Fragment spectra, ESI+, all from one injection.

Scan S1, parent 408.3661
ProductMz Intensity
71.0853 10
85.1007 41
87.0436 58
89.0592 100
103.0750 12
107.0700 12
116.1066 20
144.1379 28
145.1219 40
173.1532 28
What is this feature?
Best ion formula, uncertain: C22H50NO5+. RT 1286 s.
Peak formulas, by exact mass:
  173.1532 C10H21O2+
  145.1219 C8H17O2+
  107.0700 C4H11O3+
  103.0750 C5H11O2+
  87.0436 C4H7O2+
  85.1007 C6H13+
  71.0853 C5H11+

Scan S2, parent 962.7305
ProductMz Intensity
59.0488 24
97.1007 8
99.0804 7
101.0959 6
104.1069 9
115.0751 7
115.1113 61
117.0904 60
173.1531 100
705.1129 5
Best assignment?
Best ion formula, uncertain: C49H104NO16+. RT 1290 s.
Peak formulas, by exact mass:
  173.1531 C10H21O2+
  117.0904 C6H13O2+
  115.1113 C7H15O+
  115.0751 C6H11O2+
  101.0959 C6H13O+
  99.0804 C6H11O+
  97.1007 C7H13+
  59.0488 C3H7O+
Chance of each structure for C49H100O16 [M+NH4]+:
  0.13 CCCCOCC(C)OCC(C)OCC(C)OCC(C)OCC(C)OCC(C)OCC(C)OCC(C)OCC(C)OCC(C)OCC(C)OCC(C)OCC(C)OCC(C)OCC(C)O (in silico)
  0.87 other

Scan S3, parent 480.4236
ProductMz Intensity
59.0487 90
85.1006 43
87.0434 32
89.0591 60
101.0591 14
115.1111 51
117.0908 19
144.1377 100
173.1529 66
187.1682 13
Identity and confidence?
Low-mass fragments fit 173.1529 C10H21O2+, 144.1377 C8H18NO+, 117.0908 C6H13O2+, 115.1111 C7H15O+, 101.0591 C5H9O2+, 89.0591 C4H9O2+, 87.0434 C4H7O2+, 85.1006 C6H13+, 59.0487 C3H7O+. Often a marker: 89.0591 (polyethylene glycol unit); isomers are possible. RT 1323 s.

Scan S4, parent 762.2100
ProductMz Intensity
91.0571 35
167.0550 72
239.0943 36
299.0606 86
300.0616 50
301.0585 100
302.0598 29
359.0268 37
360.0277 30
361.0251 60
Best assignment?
Not annotated. RT 1342 s.

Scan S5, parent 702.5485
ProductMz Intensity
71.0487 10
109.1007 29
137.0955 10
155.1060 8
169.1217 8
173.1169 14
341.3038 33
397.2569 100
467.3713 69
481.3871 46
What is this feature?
Likely formula C39H72O9 ([M+NH4]+, ion C39H76NO9+). RT 1380 s.
Peak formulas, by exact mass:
  481.3871 C29H53O5+
  467.3713 C28H51O5+
  341.3038 C21H41O3+
  173.1169 C9H17O3+
  169.1217 C10H17O2+
  155.1060 C9H15O2+
  137.0955 C9H13O+
  109.1007 C8H13+
  71.0487 C4H7O+

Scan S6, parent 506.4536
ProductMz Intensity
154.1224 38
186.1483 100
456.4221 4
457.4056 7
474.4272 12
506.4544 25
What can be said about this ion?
Likely formula C32H59NO3 ([M+H]+, ion C32H60NO3+). RT 1385 s.
Peak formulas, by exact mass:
  506.4544 precursor
  186.1483 C10H20NO2+
  154.1224 C9H16NO+
Chance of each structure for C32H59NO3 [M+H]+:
  0.20 CCCCCCCCC=CCCCCCCCCCCCC(=O)NCC1(CC(=O)OC)CCCCC1 (in silico)
  0.80 other

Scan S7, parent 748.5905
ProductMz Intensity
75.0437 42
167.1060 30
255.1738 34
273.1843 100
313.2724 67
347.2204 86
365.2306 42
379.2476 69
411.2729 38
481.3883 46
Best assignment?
Ranked ion formulas (unconfirmed): C41H82NO10+, score 0.53. If C41H82NO10+: main product ions: 411.2729 C23H39O6+, 379.2476 C22H35O5+, 365.2306 C21H33O5+, 347.2204 C21H31O4+, 313.2724 C19H37O3+, 273.1843 C18H25O2+, 255.1738 C18H23O+, 167.1060 C10H15O2+, 75.0437 C3H7O2+. RT 1431 s.

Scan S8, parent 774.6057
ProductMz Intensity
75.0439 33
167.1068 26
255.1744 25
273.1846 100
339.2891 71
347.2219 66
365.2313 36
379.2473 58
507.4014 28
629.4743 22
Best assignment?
Low-mass fragments fit 75.0439 C3H7O2+. RT 1434 s.

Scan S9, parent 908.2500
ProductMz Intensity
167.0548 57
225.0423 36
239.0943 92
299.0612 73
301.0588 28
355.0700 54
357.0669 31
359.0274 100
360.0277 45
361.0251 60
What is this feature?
Reads as siloxane background ion. RT 1445 s.

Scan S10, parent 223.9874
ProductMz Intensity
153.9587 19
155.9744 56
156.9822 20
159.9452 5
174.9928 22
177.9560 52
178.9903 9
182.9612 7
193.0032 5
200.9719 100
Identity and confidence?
Reads as inorganic or metal-containing ion. RT 1482 s.

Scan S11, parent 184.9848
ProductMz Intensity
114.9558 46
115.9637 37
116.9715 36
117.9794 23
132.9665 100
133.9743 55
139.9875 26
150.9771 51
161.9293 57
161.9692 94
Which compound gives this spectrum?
Reads as inorganic or metal-containing ion. RT 1486 s.

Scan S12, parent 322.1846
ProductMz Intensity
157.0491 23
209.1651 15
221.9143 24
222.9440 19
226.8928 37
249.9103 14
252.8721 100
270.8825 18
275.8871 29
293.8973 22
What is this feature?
Unassigned. RT 1505 s.

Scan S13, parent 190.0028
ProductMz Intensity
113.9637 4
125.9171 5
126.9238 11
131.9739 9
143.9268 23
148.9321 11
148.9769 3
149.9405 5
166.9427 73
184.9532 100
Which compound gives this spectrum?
Reads as inorganic or metal-containing ion. RT 1508 s.

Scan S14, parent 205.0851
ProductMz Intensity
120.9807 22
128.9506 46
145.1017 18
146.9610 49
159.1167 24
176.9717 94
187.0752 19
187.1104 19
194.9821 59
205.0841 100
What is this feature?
Ion formula C12H13O3+; adduct and structure open. This ion alone may not settle the call. RT 1528 s.

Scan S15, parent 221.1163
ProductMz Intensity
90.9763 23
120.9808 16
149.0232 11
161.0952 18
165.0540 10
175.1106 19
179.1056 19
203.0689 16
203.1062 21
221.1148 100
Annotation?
Losses from the precursor: H2O to 203.1062, C2H2O to 179.1056, CH2O2 to 175.1106, C2H4O2 to 161.0952. Low-mass fragments fit 161.0952 C11H13O+. RT 1531 s.

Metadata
Source given for the study: environmental samples
Acquired on: LTQ Orbitrap Elite
This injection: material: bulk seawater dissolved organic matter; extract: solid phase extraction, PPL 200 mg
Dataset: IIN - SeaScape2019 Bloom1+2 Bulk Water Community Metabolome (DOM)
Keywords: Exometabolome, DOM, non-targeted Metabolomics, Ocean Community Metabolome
